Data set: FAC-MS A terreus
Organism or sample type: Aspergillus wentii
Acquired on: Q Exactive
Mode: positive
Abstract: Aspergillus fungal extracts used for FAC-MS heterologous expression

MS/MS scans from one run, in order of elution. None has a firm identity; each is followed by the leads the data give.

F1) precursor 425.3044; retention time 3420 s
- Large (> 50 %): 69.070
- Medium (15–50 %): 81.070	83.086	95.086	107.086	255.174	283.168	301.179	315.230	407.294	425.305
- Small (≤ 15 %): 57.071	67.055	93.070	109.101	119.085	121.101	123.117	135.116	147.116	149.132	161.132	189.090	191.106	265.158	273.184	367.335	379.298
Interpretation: Fragments with one fitting formula: 161.132 C12H17+, 149.132 C11H17+, 147.116 C11H15+, 135.116 C10H15+, 123.117 C9H15+, 119.085 C9H11+, 109.101 C8H13+, 107.086 C8H11+, 95.086 C7H11+, 93.070 C7H9+.

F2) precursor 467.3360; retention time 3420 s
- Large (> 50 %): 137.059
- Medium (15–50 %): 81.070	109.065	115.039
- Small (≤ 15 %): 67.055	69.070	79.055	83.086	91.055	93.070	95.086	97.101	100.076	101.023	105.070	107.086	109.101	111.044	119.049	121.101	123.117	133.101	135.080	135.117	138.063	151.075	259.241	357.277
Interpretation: Fragments with one fitting formula: 135.117 C10H15+, 135.080 C9H11O+, 115.039 C5H7O3+, 109.101 C8H13+, 109.065 C7H9O+, 107.086 C8H11+, 105.070 C8H9+, 100.076 C5H10NO+, 97.101 C7H13+, 95.086 C7H11+, 93.070 C7H9+, 91.055 C7H7+.

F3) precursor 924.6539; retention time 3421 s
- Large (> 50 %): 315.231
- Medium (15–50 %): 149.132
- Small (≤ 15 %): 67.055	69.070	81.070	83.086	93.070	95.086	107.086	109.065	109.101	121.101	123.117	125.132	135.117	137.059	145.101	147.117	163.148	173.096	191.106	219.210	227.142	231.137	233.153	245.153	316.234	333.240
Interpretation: Fragments with one fitting formula: 149.132 C11H17+, 109.065 C7H9O+.

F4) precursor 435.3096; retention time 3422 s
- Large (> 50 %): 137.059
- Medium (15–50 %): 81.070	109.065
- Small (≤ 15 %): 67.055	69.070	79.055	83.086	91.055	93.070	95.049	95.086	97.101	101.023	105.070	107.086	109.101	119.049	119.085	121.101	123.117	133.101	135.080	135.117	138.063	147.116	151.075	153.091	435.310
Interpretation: Fragments with one fitting formula: 153.091 C9H13O2+, 137.059 C8H9O2+, 135.117 C10H15+, 109.101 C8H13+, 109.065 C7H9O+, 107.086 C8H11+, 105.070 C8H9+, 97.101 C7H13+, 95.086 C7H11+, 95.049 C6H7O+, 93.070 C7H9+, 91.055 C7H7+.

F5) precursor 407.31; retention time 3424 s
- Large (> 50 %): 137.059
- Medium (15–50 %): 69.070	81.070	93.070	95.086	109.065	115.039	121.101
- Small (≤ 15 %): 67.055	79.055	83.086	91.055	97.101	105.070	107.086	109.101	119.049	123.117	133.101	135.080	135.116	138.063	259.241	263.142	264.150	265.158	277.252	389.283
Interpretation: Fragments with one fitting formula: 137.059 C8H9O2+, 135.116 C10H15+, 135.080 C9H11O+, 133.101 C10H13+, 123.117 C9H15+, 115.039 C5H7O3+, 109.101 C8H13+, 109.065 C7H9O+, 107.086 C8H11+, 105.070 C8H9+, 97.101 C7H13+, 95.086 C7H11+, 93.070 C7H9+.

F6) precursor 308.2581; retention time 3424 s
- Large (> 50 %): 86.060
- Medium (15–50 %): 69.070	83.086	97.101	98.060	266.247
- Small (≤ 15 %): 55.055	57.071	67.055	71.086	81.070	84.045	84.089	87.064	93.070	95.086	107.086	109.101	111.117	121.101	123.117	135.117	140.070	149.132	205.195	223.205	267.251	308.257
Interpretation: Fragments with one fitting formula: 111.117 C8H15+, 98.060 C5H8NO+, 97.101 C7H13+.

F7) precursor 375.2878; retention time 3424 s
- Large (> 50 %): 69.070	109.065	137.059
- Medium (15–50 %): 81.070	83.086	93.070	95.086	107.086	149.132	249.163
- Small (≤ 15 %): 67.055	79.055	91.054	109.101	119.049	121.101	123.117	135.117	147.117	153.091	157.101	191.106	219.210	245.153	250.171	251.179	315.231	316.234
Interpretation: Fragments with one fitting formula: 157.101 C12H13+, 149.132 C11H17+, 147.117 C11H15+, 137.059 C8H9O2+, 135.117 C10H15+, 123.117 C9H15+, 109.101 C8H13+, 109.065 C7H9O+, 107.086 C8H11+, 95.086 C7H11+, 93.070 C7H9+, 91.054 C7H7+.

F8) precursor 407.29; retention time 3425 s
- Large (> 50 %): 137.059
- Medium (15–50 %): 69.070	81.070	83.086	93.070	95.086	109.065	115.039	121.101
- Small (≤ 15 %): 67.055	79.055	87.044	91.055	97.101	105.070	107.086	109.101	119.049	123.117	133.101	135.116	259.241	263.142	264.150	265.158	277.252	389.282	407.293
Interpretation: Fragments with one fitting formula: 135.116 C10H15+, 133.101 C10H13+, 123.117 C9H15+, 115.039 C5H7O3+, 109.101 C8H13+, 109.065 C7H9O+, 107.086 C8H11+, 105.070 C8H9+, 97.101 C7H13+, 95.086 C7H11+, 93.070 C7H9+, 91.055 C7H7+, 87.044 C4H7O2+, 83.086 C6H11+.
